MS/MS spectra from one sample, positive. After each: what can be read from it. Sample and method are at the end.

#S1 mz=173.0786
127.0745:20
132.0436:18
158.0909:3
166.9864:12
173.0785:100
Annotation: Ion formula probably C6H14NaO4+. It comes off at 1.1 min.

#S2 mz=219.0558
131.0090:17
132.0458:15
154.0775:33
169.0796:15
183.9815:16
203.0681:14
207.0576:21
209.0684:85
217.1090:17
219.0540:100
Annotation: Ion formula probably C14H7N2O+. This ion alone may not settle the call. Much of the strong signal is not assigned to this ion. It comes off at 1.1 min.

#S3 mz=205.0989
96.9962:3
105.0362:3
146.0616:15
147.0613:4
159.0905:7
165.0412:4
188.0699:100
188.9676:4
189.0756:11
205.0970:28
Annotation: [M+H]+ of C11H12N2O2; best candidate, uncertain: Tryptophan, NC(Cc1c[nH]c2ccccc12)C(=O)O. A better scan would help confirm this. Estimated probability 0.69. It comes off at 1.1 min.
Structure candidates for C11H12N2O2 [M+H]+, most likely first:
  Tryptophan, NC(Cc1c[nH]c2ccccc12)C(=O)O: 0.69
  not listed: 0.31
Peaks:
  205.0970: C11H13N2O2+ precursor
  188.0699: C11H10NO2+
  159.0905: C10H11N2+
  146.0616: C9H8NO+

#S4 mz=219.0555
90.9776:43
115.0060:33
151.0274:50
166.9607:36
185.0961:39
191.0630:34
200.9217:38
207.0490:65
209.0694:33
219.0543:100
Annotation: Likely calcium adduct ion: CaC7H15O5+. A better scan would help confirm this. Estimated probability 0.89. It comes off at 1.1 min.

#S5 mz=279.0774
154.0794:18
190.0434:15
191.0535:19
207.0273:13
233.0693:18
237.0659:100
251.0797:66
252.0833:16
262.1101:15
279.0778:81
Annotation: Ion formula probably C16H11N2O3+. A better scan would help confirm this. Estimated probability 0.74. It comes off at 1.0 min.
Peaks:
  279.0778: C16H11N2O3+ precursor
  251.0797: C15H11N2O2+
  237.0659: C14H9N2O2+
  233.0693: C15H9N2O+

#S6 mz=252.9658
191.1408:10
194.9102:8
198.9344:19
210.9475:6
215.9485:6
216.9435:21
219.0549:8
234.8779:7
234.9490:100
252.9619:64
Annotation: Reads as inorganic or metal-containing ion. Estimated probability 0.80. It comes off at 1.1 min.

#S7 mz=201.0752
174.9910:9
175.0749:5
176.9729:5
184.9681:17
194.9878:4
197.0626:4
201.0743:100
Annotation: Reads as inorganic or metal-containing ion. A better scan would help confirm this. Estimated probability 0.78. It comes off at 1.0 min.

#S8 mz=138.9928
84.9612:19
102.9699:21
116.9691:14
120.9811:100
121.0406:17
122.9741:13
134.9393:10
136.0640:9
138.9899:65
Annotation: Likely calcium adduct ion: CaCH7O5+. Estimated probability 0.79. It comes off at 1.1 min.

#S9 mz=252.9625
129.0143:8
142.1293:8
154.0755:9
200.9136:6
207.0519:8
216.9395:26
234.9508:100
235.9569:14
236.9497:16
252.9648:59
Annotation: Reads as inorganic or metal-containing ion. Estimated probability 0.80. It comes off at 1.0 min.

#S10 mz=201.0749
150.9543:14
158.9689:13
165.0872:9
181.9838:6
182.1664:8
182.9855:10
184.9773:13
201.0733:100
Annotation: Reads as inorganic or metal-containing ion. A better scan would help confirm this. Estimated probability 0.78. It comes off at 1.1 min.

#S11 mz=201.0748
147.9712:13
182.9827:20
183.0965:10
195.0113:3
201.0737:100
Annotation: Reads as inorganic or metal-containing ion. A better scan would help confirm this. Estimated probability 0.78. It comes off at 1.1 min.

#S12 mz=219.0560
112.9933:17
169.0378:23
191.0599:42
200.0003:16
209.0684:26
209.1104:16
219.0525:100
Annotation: Likely calcium adduct ion: CaC7H15O5+. A better scan would help confirm this. Estimated probability 0.89. It comes off at 1.1 min.

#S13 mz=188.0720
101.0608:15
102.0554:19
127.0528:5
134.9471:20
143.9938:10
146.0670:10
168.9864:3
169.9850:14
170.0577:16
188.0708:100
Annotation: Composition C11H10NO2+; not identified further. A better scan would help confirm this. It comes off at 1.1 min.

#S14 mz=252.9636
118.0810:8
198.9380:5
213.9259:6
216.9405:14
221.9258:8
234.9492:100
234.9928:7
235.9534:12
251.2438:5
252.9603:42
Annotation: Reads as inorganic or metal-containing ion. Estimated probability 0.80. It comes off at 1.1 min.

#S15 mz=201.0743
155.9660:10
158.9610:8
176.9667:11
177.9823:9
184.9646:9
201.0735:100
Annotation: Reads as inorganic or metal-containing ion. A better scan would help confirm this. Estimated probability 0.77. It comes off at 1.0 min.

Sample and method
Organism: Homo sapiens
Acquired on: maXis
Material: facial skin swab
Method: C18 reverse phase, ESI positive, maXis
Clinical group: healthy
Extract: ethanol-water 1:1
Study: Shiseido skin samples
